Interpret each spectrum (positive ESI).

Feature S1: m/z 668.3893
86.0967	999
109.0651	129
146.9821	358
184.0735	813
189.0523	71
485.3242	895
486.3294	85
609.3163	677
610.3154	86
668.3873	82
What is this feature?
Low-mass fragments fit 109.0651 C7H9O+, 86.0967 C5H12N+. No formula scored well. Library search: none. Elutes at 413 s.

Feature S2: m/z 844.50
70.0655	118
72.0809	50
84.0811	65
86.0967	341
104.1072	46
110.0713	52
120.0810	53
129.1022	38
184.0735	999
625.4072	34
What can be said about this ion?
Low-mass fragments fit 120.0810 C8H10N+, 110.0713 C5H8N3+, 86.0967 C5H12N+, 84.0811 C5H10N+, 72.0809 C4H10N+, 70.0655 C4H8N+. No formula scored well. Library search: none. Elutes at 405 s.

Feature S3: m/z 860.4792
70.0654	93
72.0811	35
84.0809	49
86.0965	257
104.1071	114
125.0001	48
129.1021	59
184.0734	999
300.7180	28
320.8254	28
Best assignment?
Low-mass fragments fit 104.1071 C5H14NO+, 86.0965 C5H12N+, 70.0654 C4H8N+. No formula scored well. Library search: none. Elutes at 408 s.

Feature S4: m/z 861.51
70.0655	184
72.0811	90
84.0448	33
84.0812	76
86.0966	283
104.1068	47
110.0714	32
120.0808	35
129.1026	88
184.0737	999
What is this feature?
Low-mass fragments fit 129.1026 C6H13N2O+, 86.0966 C5H12N+, 84.0812 C5H10N+, 72.0811 C4H10N+, 70.0655 C4H8N+. Often a marker: 70.0655 (proline immonium); isomers are possible. No formula scored well. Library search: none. Elutes at 413 s.

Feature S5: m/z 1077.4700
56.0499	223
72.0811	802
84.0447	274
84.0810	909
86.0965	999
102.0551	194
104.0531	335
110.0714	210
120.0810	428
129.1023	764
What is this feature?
Low-mass fragments fit 129.1023 C6H13N2O+, 120.0810 C8H10N+, 110.0714 C5H8N3+, 102.0551 C4H8NO2+, 86.0965 C5H12N+, 84.0810 C5H10N+, 84.0447 C4H6NO+, 72.0811 C4H10N+, 56.0499 C3H6N+. Often a marker: 120.0810 (phenylalanine immonium), 110.0714 (histidine immonium), 86.0965 (leucine or isoleucine immonium); isomers are possible. No formula scored well. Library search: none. Elutes at 408 s.

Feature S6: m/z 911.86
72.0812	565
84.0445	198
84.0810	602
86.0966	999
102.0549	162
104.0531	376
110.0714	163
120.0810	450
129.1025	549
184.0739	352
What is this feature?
Low-mass fragments fit 129.1025 C6H13N2O+, 120.0810 C8H10N+, 110.0714 C5H8N3+, 102.0549 C4H8NO2+, 86.0966 C5H12N+, 84.0810 C5H10N+, 84.0445 C4H6NO+, 72.0812 C4H10N+. Often a marker: 120.0810 (phenylalanine immonium), 110.0714 (histidine immonium), 84.0810 (lysine or pipecolate immonium); isomers are possible. No formula scored well. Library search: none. Elutes at 411 s.

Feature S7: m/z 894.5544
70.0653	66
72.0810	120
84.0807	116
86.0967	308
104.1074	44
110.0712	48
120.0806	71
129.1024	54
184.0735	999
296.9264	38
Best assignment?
Low-mass fragments fit 129.1024 C6H13N2O+, 120.0806 C8H10N+, 86.0967 C5H12N+, 84.0807 C5H10N+, 72.0810 C4H10N+, 70.0653 C4H8N+. No formula scored well. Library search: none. Elutes at 409 s.

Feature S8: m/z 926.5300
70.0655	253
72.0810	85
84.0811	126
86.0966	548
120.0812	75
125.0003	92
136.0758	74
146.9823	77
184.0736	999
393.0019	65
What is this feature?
Low-mass fragments fit 136.0758 C8H10NO+, 120.0812 C8H10N+, 86.0966 C5H12N+, 84.0811 C5H10N+, 72.0810 C4H10N+, 70.0655 C4H8N+. Often a marker: 70.0655 (proline immonium); isomers are possible. No formula scored well. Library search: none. Elutes at 409 s.

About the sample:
Source: Mus musculus
Acquired on: Q Exactive
Preparation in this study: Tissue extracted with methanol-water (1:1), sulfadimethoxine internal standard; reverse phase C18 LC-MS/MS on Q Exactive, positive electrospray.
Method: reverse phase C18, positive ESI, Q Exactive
Extract: methanol-water (1:1)
Dataset: ABX 3D Mouse Plates 1-16
